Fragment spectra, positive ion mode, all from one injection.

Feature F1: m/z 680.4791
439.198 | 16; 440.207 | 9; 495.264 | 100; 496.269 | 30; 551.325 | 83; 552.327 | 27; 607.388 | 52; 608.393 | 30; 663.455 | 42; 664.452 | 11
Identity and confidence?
[M+NH4]+ of C42H63O4P, probably Tris(2,4-di-tert-butylphenyl)phosphate, CC(C)(C)c1ccc(OP(=O)(Oc2ccc(C(C)(C)C)cc2C(C)(C)C)Oc2ccc(C(C)(C)C)cc2C(C)(C)C)c(C(C)(C)C)c1. Likely class: Organic phosphoric acids and derivatives. Retention time: 609 s.
Chance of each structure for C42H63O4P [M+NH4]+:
- Tris(2,4-di-tert-butylphenyl)phosphate, CC(C)(C)c1ccc(OP(=O)(Oc2ccc(C(C)(C)C)cc2C(C)(C)C)Oc2ccc(C(C)(C)C)cc2C(C)(C)C)c(C(C)(C)C)c1, p=0.80
- none of these, p=0.20
Annotated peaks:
- 495.264 C30H40O4P+
- 551.325 C34H48O4P+
- 607.388 C38H56O4P+
- 663.455 C42H64O4P+

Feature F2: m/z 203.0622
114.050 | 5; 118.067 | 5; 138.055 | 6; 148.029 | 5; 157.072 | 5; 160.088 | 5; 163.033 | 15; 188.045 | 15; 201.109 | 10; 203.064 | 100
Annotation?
Composition C11H11N2S+; not identified further. This scan alone may not settle the call. Retention time: 612 s.

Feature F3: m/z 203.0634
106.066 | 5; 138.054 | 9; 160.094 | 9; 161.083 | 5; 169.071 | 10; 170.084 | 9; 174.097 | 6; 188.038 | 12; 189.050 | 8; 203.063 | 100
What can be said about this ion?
Ion formula probably C11H11N2S+. Retention time: 614 s.

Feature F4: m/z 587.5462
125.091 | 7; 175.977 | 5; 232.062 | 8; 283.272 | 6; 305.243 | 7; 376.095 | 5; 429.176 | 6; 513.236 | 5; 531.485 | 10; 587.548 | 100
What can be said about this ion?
Composition C36H72N2NaO2+; not identified further. This ion alone may not settle the call. Retention time: 615 s.

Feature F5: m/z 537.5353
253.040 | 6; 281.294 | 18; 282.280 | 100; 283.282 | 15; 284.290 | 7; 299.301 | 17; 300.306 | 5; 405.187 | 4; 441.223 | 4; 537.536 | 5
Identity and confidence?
Composition C34H69N2O2+; not identified further. This scan alone may not settle the call. Retention time: 618 s.

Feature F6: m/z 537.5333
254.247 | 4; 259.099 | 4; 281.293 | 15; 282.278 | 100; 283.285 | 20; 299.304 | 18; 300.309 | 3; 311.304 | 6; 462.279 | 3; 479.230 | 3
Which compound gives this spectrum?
Tentatively N-[2-(hexadecanoylamino)ethyl]hexadecanamide, CCCCCCCCCCCCCCCC(=O)NCCNC(=O)CCCCCCCCCCCCCCC or a related isomer (C34H68N2O2, [M+H]+). Likely class: Fatty Acyls. Retention time: 620 s.
Chance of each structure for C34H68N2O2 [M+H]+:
- N-[2-(hexadecanoylamino)ethyl]hexadecanamide, CCCCCCCCCCCCCCCC(=O)NCCNC(=O)CCCCCCCCCCCCCCC, p=0.67
- none of these, p=0.33
Annotated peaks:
- 254.247 C16H32NO+
- 281.293 C18H37N2+
- 282.278 C18H36NO+
- 299.304 C18H39N2O+
- 311.304 C19H39N2O+

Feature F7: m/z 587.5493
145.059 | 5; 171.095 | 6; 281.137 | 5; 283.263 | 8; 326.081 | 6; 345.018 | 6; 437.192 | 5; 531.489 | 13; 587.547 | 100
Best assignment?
Composition C36H72N2NaO2+; not identified further. This ion alone may not settle the call. Retention time: 620 s.

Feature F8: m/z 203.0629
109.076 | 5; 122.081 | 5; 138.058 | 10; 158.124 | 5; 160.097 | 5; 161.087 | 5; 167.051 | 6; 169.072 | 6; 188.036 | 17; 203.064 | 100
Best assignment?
Ion formula probably C11H11N2S+. This scan alone may not settle the call. Retention time: 621 s.

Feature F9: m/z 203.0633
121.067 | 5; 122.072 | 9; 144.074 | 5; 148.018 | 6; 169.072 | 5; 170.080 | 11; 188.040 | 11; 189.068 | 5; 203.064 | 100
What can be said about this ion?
Ion formula probably C11H11N2S+. Retention time: 626 s.

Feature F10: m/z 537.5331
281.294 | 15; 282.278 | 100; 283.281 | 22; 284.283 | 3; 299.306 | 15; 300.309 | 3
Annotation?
Tentatively N-[2-(hexadecanoylamino)ethyl]hexadecanamide, CCCCCCCCCCCCCCCC(=O)NCCNC(=O)CCCCCCCCCCCCCCC or a related isomer (C34H68N2O2, [M+H]+). Likely class: Fatty Acyls. Retention time: 628 s.
Chance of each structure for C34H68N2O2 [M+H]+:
- N-[2-(hexadecanoylamino)ethyl]hexadecanamide, CCCCCCCCCCCCCCCC(=O)NCCNC(=O)CCCCCCCCCCCCCCC, p=0.68
- none of these, p=0.32
Annotated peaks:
- 281.294 C18H37N2+
- 282.278 C18H36NO+
- 299.306 C18H39N2O+

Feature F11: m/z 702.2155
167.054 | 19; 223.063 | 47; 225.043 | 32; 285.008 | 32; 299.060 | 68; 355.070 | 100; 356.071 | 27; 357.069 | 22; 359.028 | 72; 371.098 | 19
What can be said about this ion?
Likely siloxane background ion. Retention time: 634 s.

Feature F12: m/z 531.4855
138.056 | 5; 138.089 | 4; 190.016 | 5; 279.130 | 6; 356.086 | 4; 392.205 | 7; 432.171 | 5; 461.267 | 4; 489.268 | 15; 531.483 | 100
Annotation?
Composition C32H64N2NaO2+; not identified further. This ion alone may not settle the call. Retention time: 635 s.

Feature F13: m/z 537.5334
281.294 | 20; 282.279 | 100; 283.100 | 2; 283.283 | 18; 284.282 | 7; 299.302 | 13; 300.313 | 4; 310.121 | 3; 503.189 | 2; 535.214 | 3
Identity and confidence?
Tentatively N-[2-(hexadecanoylamino)ethyl]hexadecanamide, CCCCCCCCCCCCCCCC(=O)NCCNC(=O)CCCCCCCCCCCCCCC or a related isomer (C34H68N2O2, [M+H]+). Retention time: 662 s.
Chance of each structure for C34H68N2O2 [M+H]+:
- N-[2-(hexadecanoylamino)ethyl]hexadecanamide, CCCCCCCCCCCCCCCC(=O)NCCNC(=O)CCCCCCCCCCCCCCC, p=0.67
- none of these, p=0.33
Annotated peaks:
- 281.294 C18H37N2+
- 282.279 C18H36NO+

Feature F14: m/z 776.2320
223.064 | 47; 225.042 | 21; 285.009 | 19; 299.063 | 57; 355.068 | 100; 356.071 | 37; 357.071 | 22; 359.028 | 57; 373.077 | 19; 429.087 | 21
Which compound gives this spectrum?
Likely siloxane background ion. Retention time: 666 s.

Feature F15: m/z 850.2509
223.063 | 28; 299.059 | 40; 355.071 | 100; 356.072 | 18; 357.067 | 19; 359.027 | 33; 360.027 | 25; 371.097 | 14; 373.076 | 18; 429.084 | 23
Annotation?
Likely siloxane background ion. Retention time: 703 s.

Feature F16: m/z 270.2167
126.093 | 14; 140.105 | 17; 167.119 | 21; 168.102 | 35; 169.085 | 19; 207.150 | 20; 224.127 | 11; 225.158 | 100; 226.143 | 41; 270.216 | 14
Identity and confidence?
Ion formula probably C14H28N3O2+. This spectrum alone may not be enough to confirm it. Retention time: 718 s.

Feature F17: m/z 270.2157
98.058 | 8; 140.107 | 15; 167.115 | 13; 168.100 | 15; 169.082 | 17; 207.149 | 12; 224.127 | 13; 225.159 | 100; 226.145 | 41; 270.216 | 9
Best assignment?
Losses from the precursor: C2H7N to 225.159. Retention time: 752 s.

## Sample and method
Sample origin: Staphylococcus aureus
MS platform: maXis
Preparation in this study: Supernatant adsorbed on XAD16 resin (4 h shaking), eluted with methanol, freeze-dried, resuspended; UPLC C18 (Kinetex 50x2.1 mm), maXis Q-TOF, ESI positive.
Setting: anaerobic culture
Medium: BHI liquid medium
Strain: JE2
Treatment: monoculture
Method: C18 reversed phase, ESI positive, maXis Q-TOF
Material: culture supernatant XAD16 extract
Study: C.acnes and S.aureus BHI coculture Pos XAD
MassIVE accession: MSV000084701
